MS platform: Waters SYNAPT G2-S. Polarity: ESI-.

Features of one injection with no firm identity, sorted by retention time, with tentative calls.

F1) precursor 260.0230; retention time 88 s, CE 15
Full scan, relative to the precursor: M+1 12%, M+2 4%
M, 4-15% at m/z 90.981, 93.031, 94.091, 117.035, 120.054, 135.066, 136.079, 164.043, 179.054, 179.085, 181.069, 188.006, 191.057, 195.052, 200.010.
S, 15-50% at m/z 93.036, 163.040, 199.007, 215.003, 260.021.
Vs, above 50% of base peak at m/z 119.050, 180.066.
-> Likely tyrosine O-sulfate, NC(Cc1ccc(OS(=O)(=O)O)cc1)C(=O)O (C9H11NO6S, [M-H]-). Likely class: Carboxylic acids and derivatives.
Possible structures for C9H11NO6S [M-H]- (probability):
tyrosine O-sulfate, NC(Cc1ccc(OS(=O)(=O)O)cc1)C(=O)O: 0.70
not listed: 0.30
Peak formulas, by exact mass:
93.036 = C6H5O- (C3H5NO5S lost)
117.035 = C8H5O- (CH5NO5S lost)
119.050 = C8H7O- (CH3NO5S lost)
163.040 = C9H7O3- (H3NO3S lost)
180.066 = C9H10NO3- (SO3 lost)
199.007 = C8H7O4S- (CH3NO2 lost)
215.003 = C8H7O5S- (CH3NO lost)
260.021 = C9H10NO6S- (precursor)

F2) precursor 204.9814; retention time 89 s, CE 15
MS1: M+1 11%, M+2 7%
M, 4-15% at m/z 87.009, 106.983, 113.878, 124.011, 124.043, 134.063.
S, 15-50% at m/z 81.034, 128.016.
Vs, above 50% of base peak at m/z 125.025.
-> Likely formula C6H6O6S ([M-H]-, ion C6H5O6S-).
Possible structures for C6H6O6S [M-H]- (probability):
O=S(=O)(O)Oc1cc(O)cc(O)c1: 0.20
Pyrogallol-1-O-sulphate, O=S(=O)(O)Oc1cccc(O)c1O: 0.13
Pyrogallol-2-O-sulfate, O=S(=O)(O)Oc1c(O)cccc1O: 0.05
3-Hydroxy-2-methyl-4-pyrone sulfate, Cc1occc(=O)c1OS(=O)(=O)O: 0.03
not listed: 0.59
Peak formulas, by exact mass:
81.034 = C5H5O- (CO5S lost)
87.009 = C3H3O3- (C3H2O3S lost)
125.025 = C6H5O3- (SO3 lost)

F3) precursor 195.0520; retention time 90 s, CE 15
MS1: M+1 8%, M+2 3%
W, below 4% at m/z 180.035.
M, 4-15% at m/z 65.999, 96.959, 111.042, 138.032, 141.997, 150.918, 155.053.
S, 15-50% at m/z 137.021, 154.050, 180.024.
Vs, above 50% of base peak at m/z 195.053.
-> The ion is C7H7N4O3-. This scan alone may not settle the call.

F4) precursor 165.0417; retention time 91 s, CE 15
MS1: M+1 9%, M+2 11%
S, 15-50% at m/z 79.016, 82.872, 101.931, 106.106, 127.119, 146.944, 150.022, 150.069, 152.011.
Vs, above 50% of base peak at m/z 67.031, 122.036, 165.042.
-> [M-H]- of C6H6N4O2; best candidate, uncertain: 3-Methylxanthine, Cn1c(=O)[nH]c(=O)c2[nH]cnc21.

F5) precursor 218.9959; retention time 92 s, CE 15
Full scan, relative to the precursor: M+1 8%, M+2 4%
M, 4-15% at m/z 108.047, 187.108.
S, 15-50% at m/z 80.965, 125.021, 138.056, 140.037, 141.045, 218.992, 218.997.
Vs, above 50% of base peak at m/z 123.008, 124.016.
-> Best ion formula, uncertain: C7H7O6S-.
Possible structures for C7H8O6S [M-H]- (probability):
Methylpyrogallol sulfate 1, COc1cccc(O)c1OS(=O)(=O)O: 0.11
not listed: 0.89
Peak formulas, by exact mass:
80.965 = HO3S- (C7H6O3 lost)
218.997 = C7H7O6S- (precursor)

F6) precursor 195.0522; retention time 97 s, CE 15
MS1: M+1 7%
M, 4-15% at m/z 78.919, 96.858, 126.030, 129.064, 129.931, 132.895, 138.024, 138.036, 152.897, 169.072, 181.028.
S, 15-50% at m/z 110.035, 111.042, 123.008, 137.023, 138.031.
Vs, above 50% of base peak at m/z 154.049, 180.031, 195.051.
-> Likely formula C7H8N4O3 ([M-H]-, ion C7H7N4O3-). This scan alone may not settle the call.
Possible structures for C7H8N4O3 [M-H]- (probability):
1,3-dimethyluric acid, Cn1c(=O)c2[nH]c(=O)[nH]c2n(C)c1=O: 0.35
1,7-dimethyluric acid, Cn1c(=O)[nH]c2[nH]c(=O)n(C)c2c1=O: 0.15
Cn1c(=O)n(C)c2c(=O)[nH]c(=O)[nH]c21: 0.07
not listed: 0.43
Peak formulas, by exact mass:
110.035 = C4H4N3O- (C3H3NO2 lost)
138.031 = C5H4N3O2- (C2H3NO lost)
195.051 = C7H7N4O3- (precursor)

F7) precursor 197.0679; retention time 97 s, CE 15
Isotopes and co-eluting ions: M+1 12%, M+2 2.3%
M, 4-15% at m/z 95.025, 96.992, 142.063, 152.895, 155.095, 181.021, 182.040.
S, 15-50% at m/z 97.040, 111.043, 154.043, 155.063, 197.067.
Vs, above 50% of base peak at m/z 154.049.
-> Best ion formula, uncertain: C7H9N4O3-.
Peak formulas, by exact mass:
95.025 = C4H3N2O- (C3H6N2O2 lost)
96.992 = C4HO3- (C3H8N4 lost)
97.040 = C4H5N2O- (C3H4N2O2 lost)
142.063 = C5H8N3O2- (C2HNO lost)
197.067 = C7H9N4O3- (precursor)

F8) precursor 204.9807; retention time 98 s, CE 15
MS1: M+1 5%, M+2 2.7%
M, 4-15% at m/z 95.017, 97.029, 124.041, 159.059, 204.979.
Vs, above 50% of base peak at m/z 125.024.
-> [M-H]- of C6H6O6S; a weak lead is 3-Hydroxy-2-methyl-4-pyrone sulfate, Cc1occc(=O)c1OS(=O)(=O)O or something close to it.
Possible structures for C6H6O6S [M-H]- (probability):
3-Hydroxy-2-methyl-4-pyrone sulfate, Cc1occc(=O)c1OS(=O)(=O)O: 0.42
not listed: 0.58
Peak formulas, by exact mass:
97.029 = C5H5O2- (CO4S lost)
125.024 = C6H5O3- (SO3 lost)
204.979 = C6H5O6S- (precursor)

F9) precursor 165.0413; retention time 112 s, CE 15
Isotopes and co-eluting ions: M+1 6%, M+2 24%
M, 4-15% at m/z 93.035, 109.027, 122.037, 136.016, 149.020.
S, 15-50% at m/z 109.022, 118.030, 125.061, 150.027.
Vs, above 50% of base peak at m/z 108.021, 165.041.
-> Likely formula C6H6N4O2 ([M-H]-, ion C6H5N4O2-).
Possible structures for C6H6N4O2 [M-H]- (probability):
1-Methylxanthine, Cn1c(=O)[nH]c2nc[nH]c2c1=O: 0.34
not listed: 0.66
Peak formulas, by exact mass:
108.021 = C4H2N3O- (C2H3NO lost)
122.037 = C5H4N3O- (HNCO lost)
165.041 = C6H5N4O2- (precursor)

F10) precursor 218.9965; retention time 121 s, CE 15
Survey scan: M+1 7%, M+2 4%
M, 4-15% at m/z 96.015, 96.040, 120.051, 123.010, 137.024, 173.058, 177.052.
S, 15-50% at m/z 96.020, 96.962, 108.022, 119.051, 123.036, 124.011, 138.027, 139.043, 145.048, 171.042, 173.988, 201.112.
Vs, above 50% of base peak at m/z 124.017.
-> Best ion formula, uncertain: C7H7O6S-. Some main peaks are unassigned, so the spectrum may be mixed.

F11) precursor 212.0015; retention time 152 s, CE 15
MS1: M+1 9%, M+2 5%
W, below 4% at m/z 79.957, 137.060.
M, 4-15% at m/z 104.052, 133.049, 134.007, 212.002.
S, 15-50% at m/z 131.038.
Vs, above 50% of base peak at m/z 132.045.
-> [M-H]- of C8H7NO4S; best candidate, uncertain: Indoxyl sulfate, O=S(=O)(O)Oc1c[nH]c2ccccc12.
Possible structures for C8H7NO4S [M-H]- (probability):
Indoxyl sulfate, O=S(=O)(O)Oc1c[nH]c2ccccc12: 0.55
not listed: 0.45
Peak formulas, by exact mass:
104.052 = C7H6N- (CO4S lost)
132.045 = C8H6NO- (SO3 lost)
134.007 = C7H4NS- (CH2O4 lost)
212.002 = C8H6NO4S- (precursor)

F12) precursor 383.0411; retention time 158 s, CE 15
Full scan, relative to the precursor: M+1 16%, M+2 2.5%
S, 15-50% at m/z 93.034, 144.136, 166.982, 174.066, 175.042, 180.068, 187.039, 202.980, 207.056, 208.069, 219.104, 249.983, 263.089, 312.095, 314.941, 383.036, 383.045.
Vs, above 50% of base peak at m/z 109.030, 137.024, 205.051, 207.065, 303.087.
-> The ion is C16H15O9S-. This scan alone may not settle the call.

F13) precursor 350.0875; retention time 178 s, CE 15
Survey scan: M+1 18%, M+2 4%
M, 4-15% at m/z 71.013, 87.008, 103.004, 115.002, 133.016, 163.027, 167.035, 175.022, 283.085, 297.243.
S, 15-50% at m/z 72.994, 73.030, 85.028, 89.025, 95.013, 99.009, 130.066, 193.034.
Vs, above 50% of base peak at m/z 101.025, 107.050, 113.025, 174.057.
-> Best ion formula, uncertain: C16H16NO8-.
Possible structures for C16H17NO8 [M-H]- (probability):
Indolylacetylglucuronide, O=C(Cc1c[nH]c2ccccc12)OC1OC(C(=O)O)C(O)C(O)C1O: 0.14
O=C(O)C1OC(OC2C(=NO)C=Cc3ccccc32)C(O)C(O)C1O: 0.11
not listed: 0.75
Peak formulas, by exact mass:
71.013 = C3H3O2-
72.994 = C2HO3-
73.030 = C3H5O2-
87.008 = C3H3O3-
89.025 = C3H5O3-
95.013 = C5H3O2-
99.009 = C4H3O3-
101.025 = C4H5O3-
103.004 = C3H3O4-
107.050 = C7H7O-
113.025 = C5H5O3-
130.066 = C9H8N-
133.016 = C4H5O5-
167.035 = C8H7O4- (C8H9NO4 lost)
174.057 = C10H8NO2- (C6H8O6 lost)
193.034 = C6H9O7- (C10H7NO lost)

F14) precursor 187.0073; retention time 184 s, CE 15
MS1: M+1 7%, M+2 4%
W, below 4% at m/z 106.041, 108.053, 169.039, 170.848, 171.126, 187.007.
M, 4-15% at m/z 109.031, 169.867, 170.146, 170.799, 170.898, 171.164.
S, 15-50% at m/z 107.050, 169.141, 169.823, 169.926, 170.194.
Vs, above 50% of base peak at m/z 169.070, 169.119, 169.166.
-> The ion is C7H7O4S-. This scan alone may not settle the call. Some main peaks are unassigned, so the spectrum may be mixed.

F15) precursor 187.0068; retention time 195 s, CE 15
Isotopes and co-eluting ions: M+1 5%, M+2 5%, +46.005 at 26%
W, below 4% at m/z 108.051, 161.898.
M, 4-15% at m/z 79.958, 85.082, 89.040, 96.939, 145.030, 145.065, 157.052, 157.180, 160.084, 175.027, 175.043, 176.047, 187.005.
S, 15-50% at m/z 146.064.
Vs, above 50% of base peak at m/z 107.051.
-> Likely formula C7H8O4S ([M-H]-, ion C7H7O4S-).
Possible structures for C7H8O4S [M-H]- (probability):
p-Cresol sulfate, Cc1ccc(OS(=O)(=O)O)cc1: 0.43
o-cresol sulfate, Cc1ccccc1OS(=O)(=O)O: 0.12
not listed: 0.45
Peak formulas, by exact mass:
89.040 = C7H5- (H2O4S lost)
107.051 = C7H7O- (SO3 lost)
187.005 = C7H7O4S- (precursor)

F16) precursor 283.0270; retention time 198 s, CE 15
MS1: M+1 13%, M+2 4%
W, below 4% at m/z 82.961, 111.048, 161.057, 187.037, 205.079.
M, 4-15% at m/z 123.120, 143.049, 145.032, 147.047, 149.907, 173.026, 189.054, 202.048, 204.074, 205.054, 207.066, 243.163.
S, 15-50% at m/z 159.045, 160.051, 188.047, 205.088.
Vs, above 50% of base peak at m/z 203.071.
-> Best ion formula, uncertain: C12H11O6S-. This scan alone may not settle the call.
Peak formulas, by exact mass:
143.049 = C10H7O- (C2H4O5S lost)
159.045 = C10H7O2- (C2H4O4S lost)
203.071 = C12H11O3- (SO3 lost)
207.066 = C11H11O4- (CO2S lost)

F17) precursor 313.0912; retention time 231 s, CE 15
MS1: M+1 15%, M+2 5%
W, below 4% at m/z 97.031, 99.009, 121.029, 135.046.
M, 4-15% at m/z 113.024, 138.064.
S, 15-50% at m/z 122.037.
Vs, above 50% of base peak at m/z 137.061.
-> Best ion formula, uncertain: C14H17O8-. This scan alone may not settle the call.
Peak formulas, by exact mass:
113.024 = C5H5O3-
137.061 = C8H9O2- (C6H8O6 lost)

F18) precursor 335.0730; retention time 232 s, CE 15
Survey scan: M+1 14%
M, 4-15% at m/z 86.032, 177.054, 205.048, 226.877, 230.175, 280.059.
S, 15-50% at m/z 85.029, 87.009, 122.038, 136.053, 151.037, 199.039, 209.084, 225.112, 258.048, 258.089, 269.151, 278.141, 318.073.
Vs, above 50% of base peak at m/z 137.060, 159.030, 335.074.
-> Best ion formula, uncertain: C14H16NaO8-. Another ion of the same compound would help confirm this.
Peak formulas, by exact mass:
85.029 = C4H5O2-
87.009 = C3H3O3-
151.037 = C6H8NaO3- (C8H8O5 lost)
159.030 = C6H7O5- (C8H9NaO3 lost)
177.054 = C8H10NaO3- (C6H6O5 lost)
205.048 = C9H10NaO4- (C5H6O4 lost)
209.084 = C11H13O4- (C3H3NaO4 lost)
335.074 = C14H16NaO8- (precursor)

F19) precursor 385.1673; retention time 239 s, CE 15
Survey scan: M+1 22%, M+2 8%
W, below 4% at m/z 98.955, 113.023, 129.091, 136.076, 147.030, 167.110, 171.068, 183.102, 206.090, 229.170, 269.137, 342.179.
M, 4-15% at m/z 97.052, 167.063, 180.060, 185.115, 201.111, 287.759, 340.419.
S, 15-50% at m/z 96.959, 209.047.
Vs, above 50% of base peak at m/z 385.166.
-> The ion is C19H29O6S-. This scan alone may not settle the call.

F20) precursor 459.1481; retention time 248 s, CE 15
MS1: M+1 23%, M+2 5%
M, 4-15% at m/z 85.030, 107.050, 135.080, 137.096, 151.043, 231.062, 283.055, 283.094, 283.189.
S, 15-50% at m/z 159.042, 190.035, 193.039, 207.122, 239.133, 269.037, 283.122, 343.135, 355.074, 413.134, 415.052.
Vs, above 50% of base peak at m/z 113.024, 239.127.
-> Best ion formula, uncertain: C20H27O12-. This scan alone may not settle the call.

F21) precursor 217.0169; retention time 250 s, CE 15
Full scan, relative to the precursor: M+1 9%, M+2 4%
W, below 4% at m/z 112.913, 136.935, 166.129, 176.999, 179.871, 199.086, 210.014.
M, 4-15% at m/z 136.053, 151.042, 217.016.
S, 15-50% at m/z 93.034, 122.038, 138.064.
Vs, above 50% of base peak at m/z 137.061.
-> Likely formula C8H10O5S ([M-H]-, ion C8H9O5S-). Likely class: Organic sulfuric acids and derivatives. This scan alone may not settle the call.
Possible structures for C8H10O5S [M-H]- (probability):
(5-ethyl-2-hydroxyphenyl)oxidanesulfonic acid, CCc1ccc(O)c(OS(=O)(=O)O)c1: 0.14
2-methoxy-4-methylphenol sulfate, COc1cc(C)ccc1OS(=O)(=O)O: 0.07
not listed: 0.79
Peak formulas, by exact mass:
93.034 = C6H5O- (C2H4O4S lost)
137.061 = C8H9O2- (SO3 lost)
217.016 = C8H9O5S- (precursor)

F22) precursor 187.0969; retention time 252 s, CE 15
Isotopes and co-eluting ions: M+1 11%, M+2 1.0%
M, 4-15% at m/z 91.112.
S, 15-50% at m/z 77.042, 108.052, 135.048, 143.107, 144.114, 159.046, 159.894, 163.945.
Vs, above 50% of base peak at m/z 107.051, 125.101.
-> Likely formula C9H16O4 ([M-H]-, ion C9H15O4-). Some main peaks are unassigned, so the spectrum may be mixed.
